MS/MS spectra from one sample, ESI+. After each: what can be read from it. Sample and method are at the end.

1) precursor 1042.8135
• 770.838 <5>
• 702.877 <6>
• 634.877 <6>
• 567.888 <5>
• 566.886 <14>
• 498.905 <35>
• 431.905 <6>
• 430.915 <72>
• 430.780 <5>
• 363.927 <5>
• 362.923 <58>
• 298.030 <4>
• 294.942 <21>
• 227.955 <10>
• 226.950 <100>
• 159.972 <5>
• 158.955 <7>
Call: Probably not a sample metabolite as such: salt cluster ion, C15H13O28F3Na15+. tR 683 s.

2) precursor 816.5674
• 682.601 <15>
• 682.491 <6>
• 681.603 <44> "C42H81O6+"
• 681.484 <7> "C39H70O7P+"
• 680.748 <4>
• 680.586 <100>
• 617.520 <6>
• 617.466 <4>
• 396.862 <4>
• 393.037 <4>
• 369.350 <6> "C27H45+"
• 317.244 <5>
• 306.886 <5>
• 270.972 <18>
• 226.953 <20>
• 200.952 <11>
• 158.969 <14> "CH4O7P+"
Call: Best ion formula, uncertain: C44H83NO10P+. This scan alone may not settle the call. tR 643 s.

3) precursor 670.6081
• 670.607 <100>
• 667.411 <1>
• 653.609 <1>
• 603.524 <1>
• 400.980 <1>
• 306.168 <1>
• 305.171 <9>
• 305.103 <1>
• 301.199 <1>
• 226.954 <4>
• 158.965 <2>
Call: The ion is C42H81NNaO3+. This ion alone may not settle the call. tR 691 s.

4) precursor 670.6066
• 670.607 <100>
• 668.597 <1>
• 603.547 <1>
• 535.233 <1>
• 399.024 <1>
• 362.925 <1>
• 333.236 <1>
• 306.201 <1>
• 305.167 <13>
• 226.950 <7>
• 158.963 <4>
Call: Best ion formula, uncertain: C44H80NO3+. This scan alone may not settle the call. tR 686 s.

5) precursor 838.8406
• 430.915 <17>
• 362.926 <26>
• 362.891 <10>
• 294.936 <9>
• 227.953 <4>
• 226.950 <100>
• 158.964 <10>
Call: Probably not a sample metabolite as such: salt cluster ion, C12H8O20F6Na11+. tR 708 s.

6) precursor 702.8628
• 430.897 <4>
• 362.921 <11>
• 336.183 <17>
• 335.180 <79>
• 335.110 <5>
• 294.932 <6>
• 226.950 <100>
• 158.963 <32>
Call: Probably not a sample metabolite as such: salt cluster ion, C7H14O21P2Na9+. This scan alone may not settle the call. tR 662 s.

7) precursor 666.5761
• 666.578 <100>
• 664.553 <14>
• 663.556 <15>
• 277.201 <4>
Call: Likely inorganic or metal-containing ion. This scan alone may not settle the call. tR 623 s.

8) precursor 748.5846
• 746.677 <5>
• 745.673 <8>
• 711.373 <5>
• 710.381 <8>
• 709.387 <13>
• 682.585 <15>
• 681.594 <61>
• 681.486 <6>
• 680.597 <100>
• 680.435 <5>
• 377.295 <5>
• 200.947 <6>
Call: Best ion formula, uncertain: C41H83NO8P+. tR 639 s.

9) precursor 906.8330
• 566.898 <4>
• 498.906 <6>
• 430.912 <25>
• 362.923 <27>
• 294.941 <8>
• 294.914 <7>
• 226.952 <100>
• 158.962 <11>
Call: Probably not a sample metabolite as such: salt cluster ion, C13H9O22F6Na12+. This scan alone may not settle the call. tR 649 s.

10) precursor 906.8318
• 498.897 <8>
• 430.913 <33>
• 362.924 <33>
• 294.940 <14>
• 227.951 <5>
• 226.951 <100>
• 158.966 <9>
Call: Probably not a sample metabolite as such: salt cluster ion, C13H13O26Na14+. This scan alone may not settle the call. tR 682 s.

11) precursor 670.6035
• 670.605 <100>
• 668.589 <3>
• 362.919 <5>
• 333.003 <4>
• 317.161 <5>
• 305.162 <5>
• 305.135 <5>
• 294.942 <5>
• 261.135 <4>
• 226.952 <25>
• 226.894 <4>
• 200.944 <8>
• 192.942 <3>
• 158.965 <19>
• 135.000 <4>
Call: Likely inorganic or metal-containing ion. This scan alone may not settle the call. tR 685 s.

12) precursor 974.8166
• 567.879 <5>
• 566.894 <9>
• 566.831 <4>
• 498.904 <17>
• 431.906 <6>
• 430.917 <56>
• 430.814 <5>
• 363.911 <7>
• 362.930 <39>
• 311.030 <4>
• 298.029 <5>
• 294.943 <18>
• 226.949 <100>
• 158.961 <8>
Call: Best ion formula, uncertain: C63H108NO6+. This scan alone may not settle the call. Much of the strong signal is not assigned to this ion. tR 680 s.

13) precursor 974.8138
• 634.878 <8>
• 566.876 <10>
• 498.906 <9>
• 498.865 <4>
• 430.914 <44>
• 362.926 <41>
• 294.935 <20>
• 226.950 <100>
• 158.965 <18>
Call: Probably not a sample metabolite as such: salt cluster ion, C14H14O28Na15+. tR 648 s.

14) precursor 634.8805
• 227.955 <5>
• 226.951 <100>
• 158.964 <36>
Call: Likely inorganic or metal-containing ion. tR 642 s.

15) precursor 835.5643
• 700.598 <11>
• 699.580 <18>
• 430.915 <15>
• 362.919 <21>
• 294.941 <9>
• 226.950 <100> "C6H5KO5P+"
• 158.962 <18> "C3H5KO3P+"
Call: Best ion formula, uncertain: C46H85KO8P+. This ion alone may not settle the call. tR 703 s.

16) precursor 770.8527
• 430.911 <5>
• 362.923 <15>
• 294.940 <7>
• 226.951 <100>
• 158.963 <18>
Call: Probably not a sample metabolite as such: salt cluster ion, C11H7O18F6Na10+. This scan alone may not settle the call. tR 708 s.

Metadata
Source given for the study: animalia
MS platform: maXis
Preparation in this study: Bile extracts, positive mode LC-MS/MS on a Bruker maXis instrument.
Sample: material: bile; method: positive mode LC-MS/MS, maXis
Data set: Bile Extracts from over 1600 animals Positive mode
Keywords: Bile Acids, Animals, Bile Salts
MassIVE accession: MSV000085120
